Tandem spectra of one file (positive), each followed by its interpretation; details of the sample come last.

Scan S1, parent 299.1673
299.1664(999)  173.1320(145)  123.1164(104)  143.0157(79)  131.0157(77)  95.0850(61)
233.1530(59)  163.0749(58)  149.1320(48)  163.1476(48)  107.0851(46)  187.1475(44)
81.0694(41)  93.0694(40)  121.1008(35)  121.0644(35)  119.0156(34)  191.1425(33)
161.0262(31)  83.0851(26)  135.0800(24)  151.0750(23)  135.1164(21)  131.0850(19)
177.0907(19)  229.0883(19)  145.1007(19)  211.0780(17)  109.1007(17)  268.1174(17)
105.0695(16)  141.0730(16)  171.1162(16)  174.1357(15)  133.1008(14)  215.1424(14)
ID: Tentative composition C16H27O3S+. Estimated probability 0.75. It comes off at 3.8 min.
Annotated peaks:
- 299.1664 C16H27O3S+ (precursor)
- 233.1530 C15H21O2+ (CH6OS lost)
- 229.0883 C11H17O3S+ (C5H10 lost)
- 215.1424 C15H19O+ (CH8O2S lost)
- 211.0780 C11H15O2S+ (C5H12O lost)
- 191.1425 C13H19O+
- 187.1475 C14H19+
- 177.0907 C11H13O2+
- 173.1320 C13H17+
- 171.1162 C13H15+
- 163.1476 C12H19+
- 163.0749 C10H11O2+
- 161.0262 C6H9O3S+
- 151.0750 C9H11O2+
- 149.1320 C11H17+
- 145.1007 C11H13+
- 143.0157 C6H7O2S+
- 141.0730 C8H13S+
- 135.1164 C10H15+
- 135.0800 C9H11O+
- 133.1008 C10H13+
- 131.0850 C10H11+
- 131.0157 C5H7O2S+
- 123.1164 C9H15+
- 121.1008 C9H13+
- 121.0644 C8H9O+
- 119.0156 C4H7O2S+
- 109.1007 C8H13+
- 107.0851 C8H11+
- 105.0695 C8H9+
- 95.0850 C7H11+
- 93.0694 C7H9+
- 83.0851 C6H11+
- 81.0694 C6H9+

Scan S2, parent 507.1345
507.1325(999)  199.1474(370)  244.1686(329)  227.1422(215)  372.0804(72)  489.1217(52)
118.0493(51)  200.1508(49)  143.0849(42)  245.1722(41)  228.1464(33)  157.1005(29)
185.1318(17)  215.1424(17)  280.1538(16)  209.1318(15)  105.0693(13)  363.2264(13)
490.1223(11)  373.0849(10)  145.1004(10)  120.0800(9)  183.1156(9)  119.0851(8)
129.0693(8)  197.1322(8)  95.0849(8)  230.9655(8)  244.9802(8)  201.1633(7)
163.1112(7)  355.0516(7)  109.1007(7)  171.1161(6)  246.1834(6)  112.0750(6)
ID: Mass differences fit H2O to 489.1217. Fragments with one fitting formula: 157.1005 C12H13+, 143.0849 C11H11+, 118.0493 C4H8NO3+. No confident formula. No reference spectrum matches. It comes off at 4.0 min.

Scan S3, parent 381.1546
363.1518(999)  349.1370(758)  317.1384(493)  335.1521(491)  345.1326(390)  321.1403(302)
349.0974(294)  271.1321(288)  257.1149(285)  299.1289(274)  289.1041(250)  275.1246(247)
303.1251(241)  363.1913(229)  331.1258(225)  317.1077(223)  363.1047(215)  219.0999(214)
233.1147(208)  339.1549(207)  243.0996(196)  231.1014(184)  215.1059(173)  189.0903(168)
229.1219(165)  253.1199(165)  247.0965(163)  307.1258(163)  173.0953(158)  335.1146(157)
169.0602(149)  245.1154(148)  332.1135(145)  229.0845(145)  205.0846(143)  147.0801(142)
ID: Mass differences fit 2 H2O to 345.1326, CH2O2 + H2O to 317.1384, C6H10O5 to 219.0999. Fragments with one fitting formula: 169.0602 C7H9N2O3+. No confident formula. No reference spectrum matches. It comes off at 4.0 min.

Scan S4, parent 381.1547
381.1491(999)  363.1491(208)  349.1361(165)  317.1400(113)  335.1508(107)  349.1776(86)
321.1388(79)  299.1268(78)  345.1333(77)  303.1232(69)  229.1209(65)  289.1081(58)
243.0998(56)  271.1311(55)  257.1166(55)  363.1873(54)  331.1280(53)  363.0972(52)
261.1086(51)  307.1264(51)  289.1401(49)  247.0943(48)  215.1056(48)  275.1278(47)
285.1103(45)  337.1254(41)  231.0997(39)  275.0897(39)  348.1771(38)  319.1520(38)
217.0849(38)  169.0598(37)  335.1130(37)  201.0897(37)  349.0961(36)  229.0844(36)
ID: Mass differences fit 2 H2O to 345.1333, C6H12O6 to 201.0897. Fragments with one fitting formula: 169.0598 C7H9N2O3+. No confident formula. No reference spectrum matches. It comes off at 4.1 min.

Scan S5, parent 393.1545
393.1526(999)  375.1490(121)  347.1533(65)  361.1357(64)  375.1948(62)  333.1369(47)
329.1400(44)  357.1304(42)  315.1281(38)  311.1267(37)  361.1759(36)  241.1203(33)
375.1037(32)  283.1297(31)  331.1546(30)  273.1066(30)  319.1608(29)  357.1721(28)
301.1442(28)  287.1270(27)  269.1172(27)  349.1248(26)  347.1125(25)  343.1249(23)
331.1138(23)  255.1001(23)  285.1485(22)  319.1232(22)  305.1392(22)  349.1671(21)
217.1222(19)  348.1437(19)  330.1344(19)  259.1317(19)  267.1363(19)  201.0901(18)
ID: Tentative composition C20H25O8+. It comes off at 4.1 min.

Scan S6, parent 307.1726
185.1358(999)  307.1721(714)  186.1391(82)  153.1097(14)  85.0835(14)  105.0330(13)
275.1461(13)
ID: Formula candidates: C18H27O2S+, score 0.84. The first would be C18H26O2S as [M+H]+. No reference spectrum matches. It comes off at 4.2 min.

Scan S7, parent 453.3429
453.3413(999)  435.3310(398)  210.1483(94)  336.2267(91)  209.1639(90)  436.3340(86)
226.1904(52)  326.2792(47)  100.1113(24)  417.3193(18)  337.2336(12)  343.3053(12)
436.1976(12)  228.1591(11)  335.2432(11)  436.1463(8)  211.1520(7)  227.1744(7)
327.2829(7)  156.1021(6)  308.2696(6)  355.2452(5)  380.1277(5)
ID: [M+H]+ of C24H44N4O4; best candidate, uncertain: O=C1CCCCC(=O)NCCCCCCNC(=O)CCCCC(=O)NCCCCCCN1. Class: Lactams. Estimated probability 0.65. It comes off at 4.2 min.
Ranked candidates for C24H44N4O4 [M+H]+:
- O=C1CCCCC(=O)NCCCCCCNC(=O)CCCCC(=O)NCCCCCCN1: 0.65
- O=C1CCCCCNC(=O)CCCCCNC(=O)CCCCCNC(=O)CCCCCN1: 0.08
- something else: 0.27
Annotated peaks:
- 453.3413 C24H45N4O4+ (precursor)
- 435.3310 C24H43N4O3+ (H2O lost)
- 417.3193 C24H41N4O2+ (2 H2O lost)
- 336.2267 C18H30N3O3+
- 326.2792 C18H36N3O2+
- 226.1904 C12H24N3O+
- 210.1483 C12H20NO2+
- 209.1639 C12H21N2O+
- 100.1113 C6H14N+

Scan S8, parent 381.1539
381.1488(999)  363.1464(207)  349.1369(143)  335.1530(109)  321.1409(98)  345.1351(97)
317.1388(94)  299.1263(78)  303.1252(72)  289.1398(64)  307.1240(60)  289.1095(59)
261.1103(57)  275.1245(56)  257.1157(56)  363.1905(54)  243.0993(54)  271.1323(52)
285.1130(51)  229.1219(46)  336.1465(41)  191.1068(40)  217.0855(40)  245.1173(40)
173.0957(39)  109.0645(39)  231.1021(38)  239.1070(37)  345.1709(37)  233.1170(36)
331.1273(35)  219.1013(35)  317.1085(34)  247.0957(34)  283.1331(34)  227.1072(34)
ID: Mass differences fit C6H10O5 to 219.1013. Fragments with one fitting formula: 109.0645 C7H9O+. No confident formula. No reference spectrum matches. It comes off at 4.3 min.

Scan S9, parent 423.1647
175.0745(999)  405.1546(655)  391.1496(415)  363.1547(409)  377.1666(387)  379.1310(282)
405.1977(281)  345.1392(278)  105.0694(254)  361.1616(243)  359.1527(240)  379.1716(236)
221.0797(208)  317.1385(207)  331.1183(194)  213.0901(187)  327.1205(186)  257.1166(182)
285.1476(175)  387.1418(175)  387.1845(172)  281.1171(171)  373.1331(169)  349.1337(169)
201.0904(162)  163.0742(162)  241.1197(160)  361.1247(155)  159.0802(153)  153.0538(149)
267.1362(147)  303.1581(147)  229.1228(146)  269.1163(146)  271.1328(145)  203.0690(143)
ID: Mass differences fit 2 H2O to 387.1418. Fragments with one fitting formula: 153.0538 C8H9O3+, 105.0694 C8H9+. No confident formula. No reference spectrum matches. It comes off at 4.3 min.

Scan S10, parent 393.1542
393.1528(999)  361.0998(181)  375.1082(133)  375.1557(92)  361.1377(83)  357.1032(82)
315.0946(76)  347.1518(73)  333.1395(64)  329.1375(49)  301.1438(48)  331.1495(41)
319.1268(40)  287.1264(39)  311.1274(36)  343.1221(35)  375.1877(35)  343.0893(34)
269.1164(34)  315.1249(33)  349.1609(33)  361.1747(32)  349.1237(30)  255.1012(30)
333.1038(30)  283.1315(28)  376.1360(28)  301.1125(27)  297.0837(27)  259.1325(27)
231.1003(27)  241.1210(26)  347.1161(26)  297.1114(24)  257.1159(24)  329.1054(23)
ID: Composition C20H25O8+; not identified further. A better scan would help confirm this. It comes off at 4.4 min.

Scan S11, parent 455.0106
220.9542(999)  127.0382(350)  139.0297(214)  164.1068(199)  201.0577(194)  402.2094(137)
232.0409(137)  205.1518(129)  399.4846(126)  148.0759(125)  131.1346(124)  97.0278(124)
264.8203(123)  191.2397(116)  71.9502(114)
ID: Fragments with one fitting formula: 164.1068 C10H14NO+, 127.0382 C6H7O3+, 97.0278 C5H5O2+. No confident formula. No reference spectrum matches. It comes off at 4.6 min.

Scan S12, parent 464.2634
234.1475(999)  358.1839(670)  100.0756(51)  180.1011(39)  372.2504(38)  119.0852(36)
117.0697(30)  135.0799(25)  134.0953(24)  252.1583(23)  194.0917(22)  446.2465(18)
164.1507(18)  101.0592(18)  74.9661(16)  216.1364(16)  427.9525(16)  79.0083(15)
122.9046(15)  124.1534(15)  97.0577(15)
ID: Formula candidates: C25H38NO7+, score 0.60. Under C25H38NO7+: assigned ions: 358.1839 C17H28NO7+, 234.1475 C14H20NO2+. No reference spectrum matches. It comes off at 4.6 min.

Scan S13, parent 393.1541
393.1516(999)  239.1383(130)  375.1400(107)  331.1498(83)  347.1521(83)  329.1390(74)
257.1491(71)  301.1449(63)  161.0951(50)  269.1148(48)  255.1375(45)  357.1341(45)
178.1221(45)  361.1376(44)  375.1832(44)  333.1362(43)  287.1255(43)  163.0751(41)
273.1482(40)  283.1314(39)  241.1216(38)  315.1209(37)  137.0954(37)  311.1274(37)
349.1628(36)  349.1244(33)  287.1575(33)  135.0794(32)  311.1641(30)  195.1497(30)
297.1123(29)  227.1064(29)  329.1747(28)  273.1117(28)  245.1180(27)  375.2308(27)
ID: Composition C20H25O8+; not identified further. A better scan would help confirm this. It comes off at 4.7 min.

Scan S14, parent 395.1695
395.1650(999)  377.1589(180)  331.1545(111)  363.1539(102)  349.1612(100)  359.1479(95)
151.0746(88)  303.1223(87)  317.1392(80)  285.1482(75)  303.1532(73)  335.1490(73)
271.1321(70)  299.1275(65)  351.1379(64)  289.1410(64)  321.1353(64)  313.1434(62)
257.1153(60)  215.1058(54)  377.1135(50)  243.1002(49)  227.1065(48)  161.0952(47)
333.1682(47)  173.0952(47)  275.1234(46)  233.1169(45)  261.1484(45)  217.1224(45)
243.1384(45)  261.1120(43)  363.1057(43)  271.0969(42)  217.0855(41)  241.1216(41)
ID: Mass differences fit 2 H2O to 359.1479, C6H10O5 to 233.1169, C6H12O6 to 215.1058. No confident formula. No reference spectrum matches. It comes off at 4.9 min.

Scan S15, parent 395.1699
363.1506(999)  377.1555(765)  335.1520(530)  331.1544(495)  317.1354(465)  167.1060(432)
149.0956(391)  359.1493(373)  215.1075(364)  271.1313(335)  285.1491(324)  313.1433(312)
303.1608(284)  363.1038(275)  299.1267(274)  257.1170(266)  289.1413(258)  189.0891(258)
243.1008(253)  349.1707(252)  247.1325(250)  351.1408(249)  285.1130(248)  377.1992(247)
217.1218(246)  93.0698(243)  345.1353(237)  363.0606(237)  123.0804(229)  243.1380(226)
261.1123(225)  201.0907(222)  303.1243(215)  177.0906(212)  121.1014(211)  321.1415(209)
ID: Fragments with one fitting formula: 149.0956 C10H13O+, 123.0804 C8H11O+, 93.0698 C7H9+. No confident formula. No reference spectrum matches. It comes off at 5.3 min.

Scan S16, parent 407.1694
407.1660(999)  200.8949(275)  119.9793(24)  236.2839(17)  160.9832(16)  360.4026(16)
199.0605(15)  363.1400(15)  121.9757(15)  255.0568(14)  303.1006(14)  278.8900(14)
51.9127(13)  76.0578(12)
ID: Tentative composition C21H27O8+. A better scan would help confirm this. It comes off at 5.3 min.

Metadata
Source given for the study: environmental samples
Instrument: LTQ Orbitrap Elite
Setting: pier ocean water
Material: seawater or river water
Extract: PPL solid-phase extraction
Latitude and longitude as deposited: 32.87 N, 117.26 W
Method: LC-MS/MS positive mode, LTQ Orbitrap Elite
Project: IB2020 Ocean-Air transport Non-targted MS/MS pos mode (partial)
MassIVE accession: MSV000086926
